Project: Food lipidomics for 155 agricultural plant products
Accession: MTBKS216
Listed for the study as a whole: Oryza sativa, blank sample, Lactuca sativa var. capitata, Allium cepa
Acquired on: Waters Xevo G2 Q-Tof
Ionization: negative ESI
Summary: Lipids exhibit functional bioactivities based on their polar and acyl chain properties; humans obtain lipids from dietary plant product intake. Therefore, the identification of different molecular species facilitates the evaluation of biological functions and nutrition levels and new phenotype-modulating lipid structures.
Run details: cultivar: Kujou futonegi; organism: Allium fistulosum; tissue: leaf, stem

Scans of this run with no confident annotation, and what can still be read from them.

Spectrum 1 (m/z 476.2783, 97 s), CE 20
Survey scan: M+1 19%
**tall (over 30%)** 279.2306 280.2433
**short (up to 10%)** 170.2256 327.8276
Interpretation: Probably LPE 18:2, C23H44NO7P, as [M-H]-. Confidence 0.82.
Annotated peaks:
m/z 279.2306 C18H31O2- (C5H12NO5P lost)

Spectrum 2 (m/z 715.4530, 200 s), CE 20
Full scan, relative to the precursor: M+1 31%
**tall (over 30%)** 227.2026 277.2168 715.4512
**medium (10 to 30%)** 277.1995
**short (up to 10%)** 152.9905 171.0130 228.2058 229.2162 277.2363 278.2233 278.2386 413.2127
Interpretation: Ion C38H68O10P-, likely [M-H]- of C38H69O10P; structure open. Class: Glycerophospholipids. Confidence 0.87.
Annotated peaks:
m/z 227.2026 C14H27O2-
m/z 277.1995 C14H29O5-
m/z 277.2168 C18H29O2-
m/z 277.2363 C15H33O4-
m/z 715.4512 precursor

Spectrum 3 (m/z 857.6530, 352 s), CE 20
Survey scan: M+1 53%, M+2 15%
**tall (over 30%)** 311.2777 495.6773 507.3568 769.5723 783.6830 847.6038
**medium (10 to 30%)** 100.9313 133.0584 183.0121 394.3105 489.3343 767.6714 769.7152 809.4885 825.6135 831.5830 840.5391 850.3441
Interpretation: Tentative composition C52H89O9-. Some main peaks are unassigned, so the spectrum may be mixed.

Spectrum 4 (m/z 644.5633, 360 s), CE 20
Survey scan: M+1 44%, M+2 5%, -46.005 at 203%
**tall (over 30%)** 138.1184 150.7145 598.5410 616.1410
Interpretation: Tentative composition C41H74NO4-. Another ion of the same compound would help confirm this. Some main peaks are unassigned, so the spectrum may be mixed.
